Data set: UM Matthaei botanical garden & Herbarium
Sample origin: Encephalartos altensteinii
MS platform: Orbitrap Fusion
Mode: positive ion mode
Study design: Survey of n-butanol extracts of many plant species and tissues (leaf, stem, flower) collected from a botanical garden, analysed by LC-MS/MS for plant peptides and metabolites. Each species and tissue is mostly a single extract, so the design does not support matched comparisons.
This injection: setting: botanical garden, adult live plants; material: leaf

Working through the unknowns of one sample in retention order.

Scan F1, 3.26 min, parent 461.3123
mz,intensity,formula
71.9550,5,
89.1080,6,C4H13N2+
119.8526,6,
147.0441,20,C9H7O2+
184.0213,7,
185.7908,7,
218.1176,18,C13H16NO2+
235.1441,100,C13H19N2O2+
337.0439,13,
337.0818,10,
Tentative composition C25H41N4O4+.
Chance of each structure for C25H40N4O4 [M+H]+: CC(C)(C)C1CCC(NC(=O)NCC2CCC3CN(C4CCC(=O)NC4=O)C(=O)C3C2)CC1 (0.20); CC(C)(C)C1CCCCC1NC(=O)NCC1CCC2CN(C3CCC(=O)NC3=O)C(=O)C2C1 (0.04); not listed (0.76)

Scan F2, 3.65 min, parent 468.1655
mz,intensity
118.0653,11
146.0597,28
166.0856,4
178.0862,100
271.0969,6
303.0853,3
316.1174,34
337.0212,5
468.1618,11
Candidate ion formulas, none certain: C25H26NO8+ (score 0.89, explains 85%). Under C25H26NO8+: peaks explained: 316.1174 C17H18NO5+, 271.0969 C16H15O4+, 178.0862 C10H12NO2+, 166.0856 C9H12NO2+, 146.0597 C9H8NO+, 118.0653 C8H8N+.

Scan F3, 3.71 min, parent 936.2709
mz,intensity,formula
70.0659,6,C4H8N+
163.0387,20,C9H7O3+
179.0702,22,C10H11O3+
191.0709,7,C11H11O3+
196.0968,20,C10H14NO3+
236.0899,6,
316.1183,26,C17H18NO5+
322.1058,7,
323.0902,11,C19H15O5+
336.9676,8,C9H5O14+
340.1179,8,C19H18NO5+
341.1006,8,C19H17O6+
358.1278,100,C19H20NO6+
409.0918,7,C22H17O8+
476.1321,22,
766.2103,18,C38H38O17+•
866.6155,5,
936.2694,36,C42H50NO23+ (precursor)
Tentative composition C42H50NO23+. This ion alone may not settle the call.
